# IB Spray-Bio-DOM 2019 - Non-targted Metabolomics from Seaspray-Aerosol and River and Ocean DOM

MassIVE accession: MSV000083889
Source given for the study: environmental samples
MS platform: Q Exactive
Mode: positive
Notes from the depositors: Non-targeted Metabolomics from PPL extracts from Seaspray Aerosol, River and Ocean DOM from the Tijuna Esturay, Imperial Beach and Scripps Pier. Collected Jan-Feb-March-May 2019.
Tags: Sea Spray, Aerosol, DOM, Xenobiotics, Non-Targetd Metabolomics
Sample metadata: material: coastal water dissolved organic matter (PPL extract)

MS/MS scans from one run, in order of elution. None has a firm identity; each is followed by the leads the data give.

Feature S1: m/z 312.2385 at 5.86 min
+++ [above 50% of base peak]: m/z 89.0599 [C4H9O2+]
++ [15-50%]: m/z 101.0962 [C6H13O+] 133.0861 [C6H13O3+] 145.1226 [C8H17O2+] 295.2120 [C14H31O6+ loss of NH3]
+ [below 15%]: m/z 83.0858 [C6H11+] 107.0856 177.1124 189.0916 189.1490 231.1033 231.1384 234.1158 235.0970 239.1493 [C10H23O6+ loss of C4H11N] 248.1363 249.1117 249.1496 251.1859 259.1331 277.1076 277.1441 280.1199 294.1019 294.1386 294.1721 295.1187 295.1550
ID: [M+NH4]+ of C14H30O6; best candidate, uncertain: 2-[2-[2-[2-(2-butoxyethoxy)ethoxy]ethoxy]ethoxy]ethanol, CCCCOCCOCCOCCOCCOCCO. Class: Organooxygen compounds. Confidence 0.62.
Ranked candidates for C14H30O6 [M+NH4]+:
  2-[2-[2-[2-(2-butoxyethoxy)ethoxy]ethoxy]ethoxy]ethanol, CCCCOCCOCCOCCOCCOCCO, p=62%
  something else, p=38%

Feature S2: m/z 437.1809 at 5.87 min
+++ [above 50% of base peak]: m/z 437.1798 [precursor]
++ [15-50%]: m/z 81.0702 [C6H9+] 95.0493 [C6H7O+] 107.0857 [C8H11+] 109.0650 [C7H9O+] 119.0857 [C9H11+] 121.0649 [C8H9O+] 123.0805 [C8H11O+] 133.1015 [C10H13+] 135.0804 [C9H11O+] 149.0964 [C10H13O+] 203.1068 [C13H15O2+] 253.1230 [C17H17O2+] 267.1377 [C18H19O2+] 295.1328 [C19H19O3+] 299.1274 [C18H19O4+] 309.1489 [C20H21O3+] 313.1438 [C19H21O4+] 327.1593 [C20H23O4+] 331.1548 [C19H23O5+] 341.1393 [C20H21O5+ loss of C2H8O4] 355.1542 [C21H23O5+ loss of CH6O4] 359.1498 [C20H23O6+ loss of C2H6O3] 373.1650 [C21H25O6+ loss of CH2O2 + H2O] 383.1470 391.1768 [C21H27O7+ loss of CH2O2] 401.1554 419.1679
ID: C22H29O9+; most likely C22H28O9 as [M+H]+. No structure assigned. Confidence 0.86.

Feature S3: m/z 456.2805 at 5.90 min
+++ [above 50% of base peak]: m/z 201.1122 [C10H17O4+]
++ [15-50%]: m/z 375.1830 403.1800 421.1468 421.1870 456.2769 [precursor]
+ [below 15%]: m/z 89.0599 [C4H9O2+] 107.0857 [C8H11+] 111.0804 [C7H11O+] 113.0597 [C6H9O2+] 115.0757 [C6H11O2+] 135.0804 [C9H11O+] 229.1232 [C15H17O2+] 245.1393 [C12H21O5+] 287.1285 289.1664 315.1234 343.1549 357.1706 361.1285 361.1646 375.1418 385.1648 393.1478 393.1994 403.1373 421.2433 [C20H37O9+ loss of H2O + NH3] 439.1475
ID: C20H42NO10+; most likely C20H38O10 as [M+NH4]+. No structure assigned. This scan alone may not settle the call. Confidence 0.92.
Ranked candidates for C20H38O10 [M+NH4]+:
  O=C(O)CCCCCCC(=O)OCCOCCOCCOCCOCCOCCO (in silico), p=16%
  something else, p=84%

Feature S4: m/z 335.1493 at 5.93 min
+++ [above 50% of base peak]: m/z 285.1239 317.1394 [C18H21O5+ loss of H2O] 335.1500 [precursor]
++ [15-50%]: m/z 107.0857 [C8H11+] 119.0856 [C9H11+] 145.1017 [C11H13+] 149.0964 [C10H13O+] 157.1015 [C12H13+] 159.1171 [C12H15+] 161.0962 [C11H13O+] 171.1169 [C13H15+] 183.1170 [C14H15+] 187.1119 [C13H15O+] 201.1272 [C14H17O+] 211.1121 [C15H15O+] 215.1067 [C14H15O2+] 229.1219 [C15H17O2+] 243.1376 [C16H19O2+ loss of C2H4O4] 257.1266 271.1335 [C17H19O3+ loss of CH2O2 + H2O] 271.1692 275.1292 289.1440 [C17H21O4+ loss of CH2O2] 289.1801 299.1283 [C18H19O4+ loss of 2 H2O] 299.1649 303.1341 317.1756
ID: C18H23O6+; most likely C18H22O6 as [M+H]+. No structure assigned. Confidence 0.74.

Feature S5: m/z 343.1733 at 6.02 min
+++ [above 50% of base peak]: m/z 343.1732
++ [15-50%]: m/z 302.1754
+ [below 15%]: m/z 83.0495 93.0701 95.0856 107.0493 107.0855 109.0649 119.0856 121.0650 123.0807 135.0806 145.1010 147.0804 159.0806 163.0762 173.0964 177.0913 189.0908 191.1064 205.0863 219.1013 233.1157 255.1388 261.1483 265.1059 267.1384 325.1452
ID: Reads as calcium adduct ion (CaC15H31N2O2S+). Confidence 0.51.

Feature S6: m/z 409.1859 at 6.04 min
+++ [above 50% of base peak]: m/z 109.0651 [C7H9O+] 267.1383 [C18H19O2+] 271.1335 [C17H19O3+] 285.1493 [C18H21O3+] 327.1598 [C20H23O4+ loss of CH6O4] 331.1548 [C19H23O5+ loss of C2H6O3] 345.1703 [C20H25O5+ loss of CH2O2 + H2O] 373.1650 [C21H25O6+ loss of 2 H2O] 391.1770 409.1868 [precursor]
++ [15-50%]: m/z 95.0492 [C6H7O+] 107.0858 [C8H11+] 119.0857 [C9H11+] 133.1013 [C10H13+] 135.0808 [C9H11O+] 145.1013 [C11H13+] 161.0964 [C11H13O+] 171.1172 [C13H15+] 173.0963 [C12H13O+] 183.1167 [C14H15+] 203.1068 [C13H15O2+] 215.1072 [C14H15O2+] 223.1494 [C17H19+] 229.1229 [C15H17O2+] 299.1284 [C18H19O4+] 299.1650 [C19H23O3+] 313.1439 [C19H21O4+ loss of C2H8O4] 355.1536 [C21H23O5+ loss of 3 H2O]
ID: C21H29O8+; most likely C21H28O8 as [M+H]+. No structure assigned. Class: Prenol lipids. Confidence 0.89.

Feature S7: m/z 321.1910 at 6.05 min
+++ [above 50% of base peak]: m/z 215.1279 [C11H19O4+]
+ [below 15%]: m/z 97.1013 [C7H13+] 107.0857 [C8H11+] 119.0857 [C9H11+] 125.0963 [C8H13O+] 145.1014 [C11H13+] 157.1014 [C12H13+] 159.1173 [C12H15+] 161.0964 [C11H13O+] 171.1169 [C13H15+] 173.0963 [C12H13O+] 187.1119 [C13H15O+] 201.1274 [C14H17O+] 229.0971 229.1223 243.1391 247.1073 257.1178 257.1535 259.1531 261.1483 275.1283 275.1651 285.1484 289.1191 303.1234 303.1561 303.1810 [C15H27O6+ loss of H2O]
ID: Ion formula probably C15H29O7+. Confidence 0.51.

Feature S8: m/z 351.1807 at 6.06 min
+++ [above 50% of base peak]: m/z 245.1173 [C15H17O3+] 259.1334 [C16H19O3+ loss of C3H8O3] 269.1541 [C18H21O2+ loss of CH6O4] 287.1290 [C17H19O4+ loss of C2H8O2] 287.1648 [C18H23O3+ loss of CH2O2 + H2O] 291.1240 [C16H19O5+ loss of C3H8O] 305.1392 [C17H21O5+ loss of C2H6O] 315.1600 [C19H23O4+ loss of 2 H2O] 333.1337 333.1712 351.1812 [precursor]
++ [15-50%]: m/z 119.0857 [C9H11+] 157.1014 [C12H13+] 159.1172 [C12H15+] 171.1171 [C13H15+] 173.0966 [C12H13O+] 185.1325 [C14H17+] 187.1120 [C13H15O+] 199.1118 [C14H15O+] 217.1227 [C14H17O2+] 227.1076 227.1432 [C16H19O+] 231.1019 [C14H15O3+] 231.1382 [C15H19O2+] 241.1227 [C16H17O2+] 273.1490 [C17H21O3+ loss of C2H6O3] 305.1757 [C18H25O4+ loss of CH2O2] 315.1230
ID: C19H27O6+; most likely C19H26O6 as [M+H]+. No structure assigned. Confidence 0.89.
